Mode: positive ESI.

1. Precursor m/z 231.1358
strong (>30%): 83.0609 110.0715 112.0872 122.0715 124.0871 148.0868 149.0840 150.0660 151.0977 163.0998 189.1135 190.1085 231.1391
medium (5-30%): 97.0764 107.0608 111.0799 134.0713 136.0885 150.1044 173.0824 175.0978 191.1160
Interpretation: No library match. Formula: undetermined. Small ions: 173.0824 C9H9N4+, 151.0977 C7H11N4+, 148.0868 C8H10N3+, 134.0713 C7H8N3+, 124.0871 C6H10N3+, 122.0715 C6H8N3+, 112.0872 C5H10N3+, 110.0715 C5H8N3+, 97.0764 C5H9N2+, 83.0609 C4H7N2+. Commonly read as 110.0715 (histidine immonium), though other structures fit. It comes off at 453 s.

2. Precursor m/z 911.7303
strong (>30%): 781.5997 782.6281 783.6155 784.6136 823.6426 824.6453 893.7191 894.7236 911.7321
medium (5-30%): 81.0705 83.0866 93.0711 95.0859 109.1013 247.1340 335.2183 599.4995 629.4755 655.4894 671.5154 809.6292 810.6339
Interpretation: Ion formula probably C55H100NaO8+. Another ion of the same compound would help confirm this. It comes off at 456 s.

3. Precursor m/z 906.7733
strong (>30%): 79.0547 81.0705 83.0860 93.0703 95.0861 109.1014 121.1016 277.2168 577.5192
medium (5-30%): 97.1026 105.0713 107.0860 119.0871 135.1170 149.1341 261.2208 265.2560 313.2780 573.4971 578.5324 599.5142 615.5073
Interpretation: Ion formula probably C55H104NO8+. It comes off at 461 s.
Annotated peaks: 79.0547 = C6H7+ | 81.0705 = C6H9+ | 83.0860 = C6H11+ | 93.0703 = C7H9+ | 95.0861 = C7H11+ | 107.0860 = C8H11+ | 109.1014 = C8H13+ | 135.1170 = C10H15+ | 261.2208 = C18H29O+ | 277.2168 = C18H29O2+ | 577.5192 = C37H69O4+

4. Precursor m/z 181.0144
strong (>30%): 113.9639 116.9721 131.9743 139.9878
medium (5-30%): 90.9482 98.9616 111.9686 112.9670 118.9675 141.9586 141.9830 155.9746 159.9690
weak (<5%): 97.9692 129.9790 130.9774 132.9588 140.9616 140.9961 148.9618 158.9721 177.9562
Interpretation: Likely inorganic or metal-containing ion. It comes off at 468 s.

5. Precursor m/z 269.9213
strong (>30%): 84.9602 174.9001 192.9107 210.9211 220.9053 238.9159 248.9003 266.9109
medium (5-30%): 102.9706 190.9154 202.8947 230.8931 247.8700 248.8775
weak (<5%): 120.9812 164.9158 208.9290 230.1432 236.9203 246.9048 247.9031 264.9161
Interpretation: Likely inorganic or metal-containing ion. It comes off at 474 s.

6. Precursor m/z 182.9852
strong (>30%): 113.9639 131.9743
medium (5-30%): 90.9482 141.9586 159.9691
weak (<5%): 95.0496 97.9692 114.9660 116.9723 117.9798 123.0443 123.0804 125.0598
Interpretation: Likely inorganic or metal-containing ion. It comes off at 540 s.

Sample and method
Source given for the study: environmental samples
Mass spectrometer: Q-Exactive
Preparation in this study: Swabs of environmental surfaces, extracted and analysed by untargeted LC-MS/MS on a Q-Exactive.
Run details: setting: human habitat; material: environmental swab
Project: MS Human Habitat Group 2
